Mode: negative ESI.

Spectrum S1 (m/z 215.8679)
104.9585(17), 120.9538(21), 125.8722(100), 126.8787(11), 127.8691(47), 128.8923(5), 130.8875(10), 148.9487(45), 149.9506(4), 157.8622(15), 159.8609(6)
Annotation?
Reads as inorganic or metal-containing ion. Confidence 0.80. It comes off at 285 s. Energy setting: 40.

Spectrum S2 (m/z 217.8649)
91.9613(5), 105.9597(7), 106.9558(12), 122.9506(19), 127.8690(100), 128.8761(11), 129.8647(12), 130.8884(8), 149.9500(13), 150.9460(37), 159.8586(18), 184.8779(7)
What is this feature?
Reads as inorganic or metal-containing ion. Confidence 0.80. It comes off at 285 s. Energy setting: 40.

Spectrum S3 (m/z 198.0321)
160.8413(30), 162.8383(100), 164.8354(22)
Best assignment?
Reads as inorganic or metal-containing ion. Confidence 0.80. The spectrum may be mixed. It comes off at 285 s. Energy setting: 40.

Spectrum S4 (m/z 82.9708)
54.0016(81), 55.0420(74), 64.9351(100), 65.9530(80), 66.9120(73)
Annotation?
Reads as inorganic or metal-containing ion. Confidence 0.65. It comes off at 287 s. Energy setting: 40.

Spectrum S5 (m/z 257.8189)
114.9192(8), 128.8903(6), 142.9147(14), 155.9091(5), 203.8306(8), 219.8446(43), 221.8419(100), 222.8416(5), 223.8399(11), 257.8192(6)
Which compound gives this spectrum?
Reads as inorganic or metal-containing ion. Confidence 0.80. It comes off at 288 s. Energy setting: 40.

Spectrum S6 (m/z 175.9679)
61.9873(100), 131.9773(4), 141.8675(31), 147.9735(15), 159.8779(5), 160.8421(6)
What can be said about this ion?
Reads as inorganic or metal-containing ion. Confidence 0.80. It comes off at 289 s. Energy setting: 40.

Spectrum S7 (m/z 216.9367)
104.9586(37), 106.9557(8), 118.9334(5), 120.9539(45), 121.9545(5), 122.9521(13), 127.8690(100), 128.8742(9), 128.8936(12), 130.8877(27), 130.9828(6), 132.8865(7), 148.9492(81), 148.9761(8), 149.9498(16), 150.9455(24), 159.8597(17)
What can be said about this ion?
Reads as inorganic or metal-containing ion. Confidence 0.80. It comes off at 290 s. Energy setting: 40.

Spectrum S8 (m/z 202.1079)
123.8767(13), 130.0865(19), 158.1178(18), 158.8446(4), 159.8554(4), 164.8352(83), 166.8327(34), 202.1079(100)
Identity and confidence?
Best ion formula, uncertain: C9H16NO4-. This spectrum alone may not be enough to confirm it. It comes off at 291 s. Energy setting: 40.

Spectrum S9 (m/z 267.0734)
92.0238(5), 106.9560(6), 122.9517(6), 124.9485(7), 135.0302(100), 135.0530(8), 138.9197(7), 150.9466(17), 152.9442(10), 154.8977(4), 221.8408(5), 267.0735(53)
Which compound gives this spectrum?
Losses from the precursor: C5H8O4 to 135.0302. Ranked ion formulas (unconfirmed): C10H11N4O5- (score 0.35, explains 32%). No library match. It comes off at 291 s. Energy setting: 40.

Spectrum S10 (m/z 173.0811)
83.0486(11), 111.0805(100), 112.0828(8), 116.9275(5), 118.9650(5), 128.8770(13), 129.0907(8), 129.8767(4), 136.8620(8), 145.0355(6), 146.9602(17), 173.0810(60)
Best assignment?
Ranked ion formulas (unconfirmed): C8H13O4- (score 0.66, explains 28%). Top candidate: [M-H]- of C8H14O4. If C8H13O4-: fragment formulas: 129.0907 C7H13O2-, 111.0805 C7H11O-. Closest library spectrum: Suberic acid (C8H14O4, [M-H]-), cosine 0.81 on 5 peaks; too weak to name it. It comes off at 293 s. Energy setting: 40.

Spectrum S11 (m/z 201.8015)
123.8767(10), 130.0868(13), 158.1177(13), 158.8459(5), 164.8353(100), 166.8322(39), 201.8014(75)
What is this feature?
Reads as inorganic or metal-containing ion. Confidence 0.80. The spectrum may be mixed. It comes off at 294 s. Energy setting: 40.

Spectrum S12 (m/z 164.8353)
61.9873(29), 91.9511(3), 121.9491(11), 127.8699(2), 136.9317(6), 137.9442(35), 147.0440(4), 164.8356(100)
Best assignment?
Reads as inorganic or metal-containing ion. Confidence 0.80. It comes off at 295 s. Energy setting: 40.

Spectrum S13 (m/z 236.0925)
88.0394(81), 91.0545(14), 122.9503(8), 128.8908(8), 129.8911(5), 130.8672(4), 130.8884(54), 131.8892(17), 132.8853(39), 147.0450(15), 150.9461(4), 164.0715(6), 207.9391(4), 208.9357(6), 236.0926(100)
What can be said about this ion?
No formula scored well. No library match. It comes off at 302 s. Energy setting: 40.

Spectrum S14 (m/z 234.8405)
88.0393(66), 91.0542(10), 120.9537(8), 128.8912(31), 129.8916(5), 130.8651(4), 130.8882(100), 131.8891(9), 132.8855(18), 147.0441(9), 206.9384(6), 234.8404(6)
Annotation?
Reads as inorganic or metal-containing ion. Confidence 0.80. It comes off at 303 s. Energy setting: 40.

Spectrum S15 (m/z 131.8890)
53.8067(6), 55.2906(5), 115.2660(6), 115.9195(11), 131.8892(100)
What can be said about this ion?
Reads as inorganic or metal-containing ion. A better scan would help confirm this. Confidence 0.78. It comes off at 303 s. Energy setting: 40.

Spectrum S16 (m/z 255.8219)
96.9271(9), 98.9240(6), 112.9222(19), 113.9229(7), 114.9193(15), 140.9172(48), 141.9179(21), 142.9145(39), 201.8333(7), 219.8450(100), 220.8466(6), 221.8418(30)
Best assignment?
Reads as inorganic or metal-containing ion. Confidence 0.80. It comes off at 305 s. Energy setting: 40.

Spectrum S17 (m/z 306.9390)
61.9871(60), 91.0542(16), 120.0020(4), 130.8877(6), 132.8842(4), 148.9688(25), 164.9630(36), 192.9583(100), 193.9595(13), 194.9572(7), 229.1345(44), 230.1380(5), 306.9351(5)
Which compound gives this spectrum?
Reads as inorganic or metal-containing ion. Confidence 0.80. The spectrum may be mixed. It comes off at 311 s. Energy setting: 40.

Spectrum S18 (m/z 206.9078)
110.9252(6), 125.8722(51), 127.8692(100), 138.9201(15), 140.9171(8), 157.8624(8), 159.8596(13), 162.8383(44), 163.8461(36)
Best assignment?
Reads as inorganic or metal-containing ion. Confidence 0.80. It comes off at 316 s. Energy setting: 40.

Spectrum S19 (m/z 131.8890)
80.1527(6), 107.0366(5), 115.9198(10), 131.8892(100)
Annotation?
Reads as inorganic or metal-containing ion. A better scan would help confirm this. Confidence 0.78. It comes off at 316 s. Energy setting: 40.

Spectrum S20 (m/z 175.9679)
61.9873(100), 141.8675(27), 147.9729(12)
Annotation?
Reads as inorganic or metal-containing ion. Confidence 0.80. It comes off at 316 s. Energy setting: 40.

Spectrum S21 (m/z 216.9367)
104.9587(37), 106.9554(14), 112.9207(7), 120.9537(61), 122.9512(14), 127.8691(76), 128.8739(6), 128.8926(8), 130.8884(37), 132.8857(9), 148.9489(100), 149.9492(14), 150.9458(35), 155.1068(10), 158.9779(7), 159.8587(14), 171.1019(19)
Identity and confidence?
Reads as inorganic or metal-containing ion. Confidence 0.80. It comes off at 317 s. Energy setting: 40.

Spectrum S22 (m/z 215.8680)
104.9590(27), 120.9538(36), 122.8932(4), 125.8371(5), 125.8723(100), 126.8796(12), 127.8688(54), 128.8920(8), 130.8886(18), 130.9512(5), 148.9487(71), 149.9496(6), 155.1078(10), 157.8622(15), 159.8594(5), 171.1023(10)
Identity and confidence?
Reads as inorganic or metal-containing ion. Confidence 0.80. It comes off at 318 s. Energy setting: 40.

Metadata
Organism: Homo sapiens
Instrument: Thermo Orbitrap Exploris 120
This injection: material: whole blood; method: negative ion mode, C18; chromatography: Reversed phase; ACQUITY UPLC BEH C18 (100 x 2.1mm,1.7um)
Study: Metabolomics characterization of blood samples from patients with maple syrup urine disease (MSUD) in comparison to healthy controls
